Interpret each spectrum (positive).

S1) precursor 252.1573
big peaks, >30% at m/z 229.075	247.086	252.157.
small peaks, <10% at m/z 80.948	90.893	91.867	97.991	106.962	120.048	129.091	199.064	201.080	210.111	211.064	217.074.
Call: Ion formula C12H23NNaO3+; adduct and structure open. Another ion of the same compound would help confirm this. Some main peaks are unassigned, so the spectrum may be mixed. Observed at 345 s.

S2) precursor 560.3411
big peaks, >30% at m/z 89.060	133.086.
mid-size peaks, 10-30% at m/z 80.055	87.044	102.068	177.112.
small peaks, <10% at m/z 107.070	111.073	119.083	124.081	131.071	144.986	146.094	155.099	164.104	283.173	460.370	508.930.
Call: Fragments with one fitting formula: 133.086 C6H13O3+, 89.060 C4H9O2+, 87.044 C4H7O2+. Possible markers: 133.086 (polyethylene glycol unit), 89.060 (polyethylene glycol unit). Observed at 346 s.

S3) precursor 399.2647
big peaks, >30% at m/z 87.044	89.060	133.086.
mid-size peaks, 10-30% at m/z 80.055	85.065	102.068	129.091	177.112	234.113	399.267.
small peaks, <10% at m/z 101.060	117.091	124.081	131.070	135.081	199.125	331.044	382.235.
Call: Fragments with one fitting formula: 135.081 C9H11O+, 133.086 C6H13O3+, 131.070 C6H11O3+, 129.091 C7H13O2+, 117.091 C6H13O2+, 101.060 C5H9O2+, 89.060 C4H9O2+, 87.044 C4H7O2+, 85.065 C5H9O+. Possible markers: 133.086 (polyethylene glycol unit), 89.060 (polyethylene glycol unit). Observed at 375 s.

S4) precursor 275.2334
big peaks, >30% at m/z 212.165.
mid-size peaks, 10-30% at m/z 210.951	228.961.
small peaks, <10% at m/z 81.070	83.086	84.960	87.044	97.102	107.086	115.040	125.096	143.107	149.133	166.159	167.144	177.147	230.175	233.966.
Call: Likely formula C14H27NO3 ([M+NH4]+, ion C14H31N2O3+). (p = 0.71). Observed at 399 s.
Assigned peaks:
  125.096 = C8H13O+ (C6H18N2O2 lost)
  149.133 = C11H17+ (C3H14N2O3 lost)
  166.159 = C11H20N+ (C3H11NO3 lost)
  212.165 = C12H22NO2+ (C2H9NO lost)
  230.175 = C12H24NO3+ (C2H7N lost)
Possible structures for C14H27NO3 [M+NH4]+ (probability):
  12-(dimethylamino)-12-oxododecanoic acid, CN(C)C(=O)CCCCCCCCCCC(=O)O 24%
  12-(ethylamino)-12-oxododecanoic acid, CCNC(=O)CCCCCCCCCCC(=O)O 21%
  N-Lauroylglycine, CCCCCCCCCCCC(=O)NCC(=O)O 3%
  something else 52%

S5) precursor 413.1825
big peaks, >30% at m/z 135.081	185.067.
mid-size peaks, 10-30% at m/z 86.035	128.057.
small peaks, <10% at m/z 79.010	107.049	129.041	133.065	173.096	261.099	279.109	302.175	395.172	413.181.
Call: Likely formula C21H24N4O5 ([M+H]+, ion C21H25N4O5+). (p = 0.72). Observed at 412 s.
Assigned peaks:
  107.049 = C7H7O+
  135.081 = C9H11O+
  185.067 = C6H9N4O3+
  279.109 = C12H15N4O4+ (C9H10O lost)
  395.172 = C21H23N4O4+ (H2O lost)
  413.181 = C21H25N4O5+ (precursor)

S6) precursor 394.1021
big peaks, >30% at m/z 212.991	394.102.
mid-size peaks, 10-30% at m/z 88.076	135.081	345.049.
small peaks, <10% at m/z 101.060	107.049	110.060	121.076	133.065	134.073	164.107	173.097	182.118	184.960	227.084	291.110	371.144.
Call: Formula candidates: C20H19ClF2NO3+ (83% of fragment height); C19H19F2NO4P+ (85% of fragment height). Fragments with one fitting formula: 135.081 C9H11O+, 101.060 C5H9O2+, 88.076 C4H10NO+. Observed at 423 s.

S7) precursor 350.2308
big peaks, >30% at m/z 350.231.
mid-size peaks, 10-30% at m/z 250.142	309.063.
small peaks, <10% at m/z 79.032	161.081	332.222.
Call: Best ion formula, uncertain: C18H33NNaO4+. Observed at 424 s.

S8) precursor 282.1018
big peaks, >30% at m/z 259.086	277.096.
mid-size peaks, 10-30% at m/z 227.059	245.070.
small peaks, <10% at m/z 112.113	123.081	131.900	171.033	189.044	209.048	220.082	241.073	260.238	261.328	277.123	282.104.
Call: Reads as metal adduct ion. (p = 0.72). Observed at 425 s.

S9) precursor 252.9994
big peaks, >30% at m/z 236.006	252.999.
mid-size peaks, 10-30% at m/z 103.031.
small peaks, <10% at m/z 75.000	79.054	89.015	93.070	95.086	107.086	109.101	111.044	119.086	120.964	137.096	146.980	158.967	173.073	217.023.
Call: Precursor loses HCl to 217.023. Fragments with one fitting formula: 111.044 C6H7O2+. Observed at 428 s.

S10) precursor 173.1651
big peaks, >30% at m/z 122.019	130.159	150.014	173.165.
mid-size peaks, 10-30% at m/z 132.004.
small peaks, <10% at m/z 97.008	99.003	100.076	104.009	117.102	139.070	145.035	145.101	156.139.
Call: Ion formula C9H21N2O+; adduct and structure open. Some main peaks are unassigned, so the spectrum may be mixed. Observed at 432 s.

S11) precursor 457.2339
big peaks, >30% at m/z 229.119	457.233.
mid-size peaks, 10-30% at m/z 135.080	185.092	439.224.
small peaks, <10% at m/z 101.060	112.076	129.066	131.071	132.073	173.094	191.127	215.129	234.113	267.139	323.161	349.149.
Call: Best ion formula, uncertain: C25H33N2O6+. (p = 0.87). Observed at 433 s.
Assigned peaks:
  112.076 = C6H10NO+
  131.071 = C6H11O3+
  135.080 = C9H11O+
  185.092 = C8H13N2O3+
  229.119 = C10H17N2O4+
  323.161 = C16H23N2O5+ (C9H10O lost)
  439.224 = C25H31N2O5+ (H2O lost)
  457.233 = C25H33N2O6+ (precursor)

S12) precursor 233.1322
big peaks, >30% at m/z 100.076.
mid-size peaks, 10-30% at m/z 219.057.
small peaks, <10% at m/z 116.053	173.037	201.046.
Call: Formula candidates: C10H21N2O2S+ (62% of fragment height). Fragments with one fitting formula: 100.076 C5H10NO+. Observed at 435 s.

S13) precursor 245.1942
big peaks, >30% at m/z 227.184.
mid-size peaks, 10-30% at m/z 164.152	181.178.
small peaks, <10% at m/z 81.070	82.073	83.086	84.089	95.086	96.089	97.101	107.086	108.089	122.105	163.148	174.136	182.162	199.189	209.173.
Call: Ion formula C13H26NO3+; adduct and structure open. The selected precursor is its M+1 isotope peak. Observed at 445 s.

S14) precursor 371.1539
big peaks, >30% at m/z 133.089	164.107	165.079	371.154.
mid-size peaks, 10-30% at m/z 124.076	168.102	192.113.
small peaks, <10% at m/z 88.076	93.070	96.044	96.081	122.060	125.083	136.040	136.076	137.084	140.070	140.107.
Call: Best ion formula, uncertain: C19H23N4O2S+. (p = 0.81). Observed at 445 s.
Assigned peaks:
  124.076 = C7H10NO+
  164.107 = C10H14NO+
  165.079 = C9H11NO2+•
  168.102 = C9H14NO2+
  192.113 = C10H14N3O+ (C9H9NOS lost)
  371.154 = C19H23N4O2S+ (precursor)
Possible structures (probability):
  CCN(CCO)c1ccc(N=Nc2sc3cc(OC)ccc3[n+]2C)cc1 as [M]+ 30%
  CCOc1ccc2nc(N=Nc3ccc(N(CC)CCO)cc3)sc2c1 as [M+H]+ 4%
  something else 66%

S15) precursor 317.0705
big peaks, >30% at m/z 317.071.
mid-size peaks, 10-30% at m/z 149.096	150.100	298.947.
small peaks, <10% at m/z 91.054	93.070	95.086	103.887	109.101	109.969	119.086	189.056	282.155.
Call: Ion formula C18H15NaO2P+; adduct and structure open. Another ion of the same compound would help confirm this. Observed at 450 s.

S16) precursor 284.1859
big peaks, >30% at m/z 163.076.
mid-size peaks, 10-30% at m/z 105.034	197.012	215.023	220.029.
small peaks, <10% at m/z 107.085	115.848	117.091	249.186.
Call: Likely formula C15H22O4 ([M+NH4]+, ion C15H26NO4+). Some main peaks are unassigned, so the spectrum may be mixed. Observed at 452 s.

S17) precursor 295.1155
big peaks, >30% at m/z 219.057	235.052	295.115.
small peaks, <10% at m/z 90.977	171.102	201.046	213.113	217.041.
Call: Best ion formula, uncertain: C13H20NaO6+. Another ion of the same compound would help confirm this. Observed at 453 s.

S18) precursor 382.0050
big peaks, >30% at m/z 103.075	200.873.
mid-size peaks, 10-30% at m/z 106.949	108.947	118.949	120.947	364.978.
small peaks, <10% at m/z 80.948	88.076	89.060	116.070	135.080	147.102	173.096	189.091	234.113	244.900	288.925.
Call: Precursor loses NH3 to 364.978. Fragments with one fitting formula: 147.102 C7H15O3+, 116.070 C5H10NO2+, 103.075 C5H11O2+, 89.060 C4H9O2+, 88.076 C4H10NO+. Observed at 466 s.

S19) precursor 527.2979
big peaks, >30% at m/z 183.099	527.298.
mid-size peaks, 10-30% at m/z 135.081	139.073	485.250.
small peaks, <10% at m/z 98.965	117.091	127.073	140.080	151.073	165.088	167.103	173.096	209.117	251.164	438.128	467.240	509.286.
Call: Precursor loses H2O to 509.286. Fragments with one fitting formula: 173.096 C12H13O+, 135.081 C9H11O+, 117.091 C6H13O2+. Observed at 468 s.

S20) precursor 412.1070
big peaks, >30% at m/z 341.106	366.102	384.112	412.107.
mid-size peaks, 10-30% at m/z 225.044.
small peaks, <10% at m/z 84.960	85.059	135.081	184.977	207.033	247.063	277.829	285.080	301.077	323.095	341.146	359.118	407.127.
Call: Formula candidates: C16H24ClN3NaO4S+ (79% of fragment height). Precursor loses CO to 384.112, CH2O2 to 366.102. Observed at 492 s.

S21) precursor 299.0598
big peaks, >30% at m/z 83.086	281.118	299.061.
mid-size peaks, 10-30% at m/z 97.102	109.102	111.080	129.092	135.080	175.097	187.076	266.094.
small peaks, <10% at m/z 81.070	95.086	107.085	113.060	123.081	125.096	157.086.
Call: Best ion formula, uncertain: C19H13ClNa+. Another ion of the same compound would help confirm this. Observed at 496 s.

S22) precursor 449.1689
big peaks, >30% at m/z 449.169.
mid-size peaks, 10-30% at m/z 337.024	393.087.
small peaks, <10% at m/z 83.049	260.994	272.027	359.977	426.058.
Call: Ion formula C23H26N2NaO6+; adduct and structure open. Another ion of the same compound would help confirm this. Observed at 498 s.

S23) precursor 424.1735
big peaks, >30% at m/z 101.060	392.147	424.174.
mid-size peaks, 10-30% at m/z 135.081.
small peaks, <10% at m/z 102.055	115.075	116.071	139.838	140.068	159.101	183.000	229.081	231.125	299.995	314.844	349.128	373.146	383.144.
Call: Best ion formula, uncertain: C22H27NNaO6+. (p = 0.73). Observed at 499 s.
Assigned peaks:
  101.060 = C5H9O2+
  102.055 = C4H8NO2+
  115.075 = C6H11O2+
  135.081 = C9H11O+
  392.147 = C21H23NNaO5+ (CH4O lost)
  424.174 = C22H27NNaO6+ (precursor)

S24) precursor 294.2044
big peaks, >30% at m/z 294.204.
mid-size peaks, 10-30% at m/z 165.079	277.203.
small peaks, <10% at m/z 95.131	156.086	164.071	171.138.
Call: Ion formula C15H29NNaO3+; adduct and structure open. Another ion of the same compound would help confirm this. Observed at 530 s.

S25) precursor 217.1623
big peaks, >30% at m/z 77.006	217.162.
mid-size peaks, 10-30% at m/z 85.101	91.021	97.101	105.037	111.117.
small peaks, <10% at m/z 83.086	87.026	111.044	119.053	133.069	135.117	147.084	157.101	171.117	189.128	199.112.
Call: Likely formula C12H24OS ([M+H]+, ion C12H25OS+). (p = 0.90). Observed at 534 s.
Assigned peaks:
  77.006 = C2H5OS+ (C10H20 lost)
  83.086 = C6H11+ (C6H14OS lost)
  85.101 = C6H13+ (C6H12OS lost)
  87.026 = C4H7S+ (C8H18O lost)
  91.021 = C3H7OS+ (C9H18 lost)
  97.101 = C7H13+ (C5H12OS lost)
  105.037 = C4H9OS+ (C8H16 lost)
  111.117 = C8H15+ (C4H10OS lost)
  119.053 = C5H11OS+ (C7H14 lost)
  133.069 = C6H13OS+ (C6H12 lost)
  147.084 = C7H15OS+ (C5H10 lost)
  217.162 = C12H25OS+ (precursor)

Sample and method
Acquired on: Q Exactive
This injection: run type: blank
Title: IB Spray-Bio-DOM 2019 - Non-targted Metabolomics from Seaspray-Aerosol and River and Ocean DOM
